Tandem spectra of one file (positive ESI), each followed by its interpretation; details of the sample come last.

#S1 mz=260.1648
ABUNDANT (>20%) at m/z 95.0860 [C7H11+] 109.1015 [C8H13+] 164.0707 [C9H10NO2+] 178.0862 [C10H12NO2+] 260.1645 [C16H22NO2+ precursor].
LESS ABUNDANT (5-20%) at m/z 81.0705 [C6H9+] 122.0603 [C7H8NO+] 136.0757 [C8H10NO+] 144.0808 [C10H10N+] 148.0755 [C9H10NO+] 152.0701 [C8H10NO2+] 162.0915 [C10H12NO+] 182.0817 190.0867 [C11H12NO2+] 204.1017 [C12H14NO2+] 218.1535 [C14H20NO+] 242.1176.
LOW ABUNDANCE (<5%) at m/z 166.0868 [C9H12NO2+].
-> Likely formula C16H21NO2 ([M+H]+, ion C16H22NO2+). Retention time: 4.3 min.

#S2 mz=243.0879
ABUNDANT (>20%) at m/z 201.1231 243.0874 [C12H11N4O2+ precursor].
LESS ABUNDANT (5-20%) at m/z 100.0396 [C4H6NO2+] 172.0867 [C10H10N3+] 216.0765 [C11H10N3O2+].
LOW ABUNDANCE (<5%) at m/z 84.0812 112.0395 [C5H6NO2+] 137.1073 138.0912 140.0699 154.0860 164.0420 165.1021 190.0969 198.0659 [C11H8N3O+] 200.0815 [C11H10N3O+] 202.1201 218.0929.
-> The ion is C12H11N4O2+. Retention time: 4.1 min.

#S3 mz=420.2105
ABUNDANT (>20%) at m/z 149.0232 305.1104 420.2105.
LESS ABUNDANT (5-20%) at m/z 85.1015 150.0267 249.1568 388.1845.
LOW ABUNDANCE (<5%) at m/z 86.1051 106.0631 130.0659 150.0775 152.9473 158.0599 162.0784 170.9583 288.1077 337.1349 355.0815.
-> Mass differences fit CH4O to 388.1845. Low-mass fragments fit 85.1015 C6H13+. Formula: undetermined. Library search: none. Retention time: 4.4 min.

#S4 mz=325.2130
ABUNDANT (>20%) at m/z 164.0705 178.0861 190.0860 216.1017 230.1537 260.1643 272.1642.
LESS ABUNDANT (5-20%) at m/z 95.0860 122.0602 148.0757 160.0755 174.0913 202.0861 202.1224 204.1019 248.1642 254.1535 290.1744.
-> Low-mass fragments fit 122.0602 C7H8NO+, 95.0860 C7H11+. Formula: undetermined. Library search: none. Retention time: 4.3 min.

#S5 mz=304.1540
ABUNDANT (>20%) at m/z 176.0706 [C10H10NO2+] 208.8828 218.0814 [C12H12NO3+] 226.8935 244.1328 [C15H18NO2+] 258.1116 [C15H16NO3+] 280.8677 286.1435 [C17H20NO3+] 304.1532 [C17H22NO4+ precursor].
LESS ABUNDANT (5-20%) at m/z 90.9770 102.1282 [C6H16N+] 190.0859 [C11H12NO2+] 216.1019 [C13H14NO2+] 226.1227 [C15H16NO+] 232.0962 [C13H14NO3+] 237.9070 242.1173 [C15H16NO2+] 262.1446 [C15H20NO3+].
-> The ion is C17H22NO4+. Retention time: 4.3 min.
Candidates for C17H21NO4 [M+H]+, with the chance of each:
Hydromorphinol, CN1CCC23c4c5ccc(O)c4OC2C(O)CCC3(O)C1C5 (0.33)
orixalone A, COc1c(CC(=O)C(C)C)c(=O)n(C)c2c(OC)cccc12 (0.05)
none of these (0.62)

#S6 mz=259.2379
ABUNDANT (>20%) at m/z 81.0704 [C6H9+] 137.1325 [C10H17+] 214.1800 [C12H24NO2+].
LESS ABUNDANT (5-20%) at m/z 84.0813 [C5H10N+] 95.0860 [C7H11+] 196.1695 [C12H22NO+].
LOW ABUNDANCE (<5%) at m/z 85.0653 [C5H9O+] 99.0809 109.1016 111.1170 126.0915 128.1074 140.1069 154.1589 155.1430 161.1281 172.1694 241.1341.
-> Tentative composition C14H31N2O2+. Retention time: 4.5 min.

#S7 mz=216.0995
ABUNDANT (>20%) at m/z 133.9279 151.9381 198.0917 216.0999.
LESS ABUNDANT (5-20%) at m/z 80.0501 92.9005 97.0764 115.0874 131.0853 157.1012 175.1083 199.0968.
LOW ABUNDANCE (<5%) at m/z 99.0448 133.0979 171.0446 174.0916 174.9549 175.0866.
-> Tentative composition C11H15NNaO2+. This scan alone may not settle the call. Retention time: 4.2 min.

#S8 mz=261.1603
ABUNDANT (>20%) at m/z 130.0652 [C9H8N+] 131.0492 [C9H7O+].
LESS ABUNDANT (5-20%) at m/z 103.0545 [C8H7+] 113.1075 [C6H13N2+] 114.0916 [C6H12NO+] 120.0809 [C8H10N+] 131.1178 [C6H15N2O+] 145.0756 [C9H9N2+] 157.0970 [C7H13N2O2+] 173.0709 [C10H9N2O+] 202.1225 [C13H16NO+] 216.1016 [C13H14NO2+] 220.0344 261.1595 [C15H21N2O2+ precursor].
LOW ABUNDANCE (<5%) at m/z 86.0604 [C4H8NO+] 86.0970 115.0866 244.0966.
-> Likely formula C15H20N2O2 ([M+H]+, ion C15H21N2O2+). Class: Cinnamic acids and derivatives. Retention time: 4.4 min.
Candidates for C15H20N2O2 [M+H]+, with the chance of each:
CC(=O)NCCCCNC(=O)C=Cc1ccccc1 (in silico) (0.15)
none of these (0.85)

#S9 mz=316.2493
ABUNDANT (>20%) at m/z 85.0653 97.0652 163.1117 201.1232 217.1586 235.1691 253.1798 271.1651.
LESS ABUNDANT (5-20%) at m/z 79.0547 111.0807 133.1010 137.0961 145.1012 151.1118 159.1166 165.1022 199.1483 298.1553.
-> Low-mass fragments fit 111.0807 C7H11O+, 97.0652 C6H9O+, 85.0653 C5H9O+, 79.0547 C6H7+. Candidate ion formulas, none certain: C17H34NO4+ 0.34. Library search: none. Retention time: 4.1 min.

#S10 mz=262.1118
ABUNDANT (>20%) at m/z 90.9771 245.0853 [C12H13N4S+] 262.1118 [C12H16N5S+ precursor].
LESS ABUNDANT (5-20%) at m/z 120.0810 [C8H10N+] 121.0843 179.0385 [C7H7N4S+] 219.0699 [C10H11N4S+].
LOW ABUNDANCE (<5%) at m/z 111.0442 130.0653 [C9H8N+] 131.0490 131.0680 132.0527 189.1143 [C10H13N4+] 195.0699 [C8H11N4S+] 196.0656 [C7H10N5S+] 214.1087 [C11H12N5+] 230.0614 233.0856 [C11H13N4S+].
-> Likely formula C12H15N5S ([M+H]+, ion C12H16N5S+). Retention time: 4.5 min.

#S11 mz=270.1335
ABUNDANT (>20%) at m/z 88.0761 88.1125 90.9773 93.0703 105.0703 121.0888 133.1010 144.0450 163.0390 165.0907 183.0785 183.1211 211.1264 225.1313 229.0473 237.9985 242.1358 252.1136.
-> The ion is C13H20NO5+. This scan alone may not settle the call. Retention time: 4.2 min.

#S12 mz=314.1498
ABUNDANT (>20%) at m/z 182.0964 [C13H12N+] 208.1120 [C15H14N+] 225.1384 [C15H17N2+] 267.1489 314.1501 [C17H20N3O3+ precursor].
LESS ABUNDANT (5-20%) at m/z 130.0652 [C9H8N+] 184.1121 [C13H14N+].
LOW ABUNDANCE (<5%) at m/z 143.0728 167.0723 168.0806 170.0595 180.0803 [C13H10N+] 181.0887 211.0860 223.1228 [C15H15N2+] 226.1220 249.1380 251.1642.
-> Tentative composition C17H20N3O3+. This scan alone may not settle the call. Retention time: 4.3 min.

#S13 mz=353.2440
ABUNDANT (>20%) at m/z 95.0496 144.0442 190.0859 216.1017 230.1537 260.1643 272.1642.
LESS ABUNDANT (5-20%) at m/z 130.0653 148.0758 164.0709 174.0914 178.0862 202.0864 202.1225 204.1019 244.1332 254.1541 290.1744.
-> Low-mass fragments fit 130.0653 C9H8N+, 95.0496 C6H7O+. Candidate ion formulas, none certain: C19H33N2O4+ 0.11. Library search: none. Retention time: 4.3 min.

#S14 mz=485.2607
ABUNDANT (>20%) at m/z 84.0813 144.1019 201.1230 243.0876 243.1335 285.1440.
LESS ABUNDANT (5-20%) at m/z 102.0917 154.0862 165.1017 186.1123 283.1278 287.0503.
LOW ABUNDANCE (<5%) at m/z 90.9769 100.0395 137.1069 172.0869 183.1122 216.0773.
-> The ion at 243.1335 would be the monomer if this is a proton-bound dimer. Low-mass fragments fit 102.0917 C5H12NO+, 84.0813 C5H10N+. Often a marker: 84.0813 (lysine or pipecolate immonium); isomers are possible. Candidate ion formulas, none certain: C22H37N4O8+ 0.10. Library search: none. Retention time: 4.1 min.

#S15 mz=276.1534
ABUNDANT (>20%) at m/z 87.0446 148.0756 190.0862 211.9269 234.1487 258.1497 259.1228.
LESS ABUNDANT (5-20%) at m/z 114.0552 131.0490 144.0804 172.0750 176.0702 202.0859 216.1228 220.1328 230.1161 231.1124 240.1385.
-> Low-mass fragments fit 144.0804 C10H10N+. Formula: undetermined. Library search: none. Retention time: 4.2 min.

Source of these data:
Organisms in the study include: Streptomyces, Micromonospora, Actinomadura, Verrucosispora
Acquired on: Q Exactive
Study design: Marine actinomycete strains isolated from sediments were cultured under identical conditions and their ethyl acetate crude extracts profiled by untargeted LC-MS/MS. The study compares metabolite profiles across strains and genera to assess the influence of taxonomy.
Sample metadata: material: bacterial culture crude extract; method: Q Exactive, C18, positive mode; time: 7 days; medium: medium A1; strain: PTE-024; extract: ethyl acetate
Project: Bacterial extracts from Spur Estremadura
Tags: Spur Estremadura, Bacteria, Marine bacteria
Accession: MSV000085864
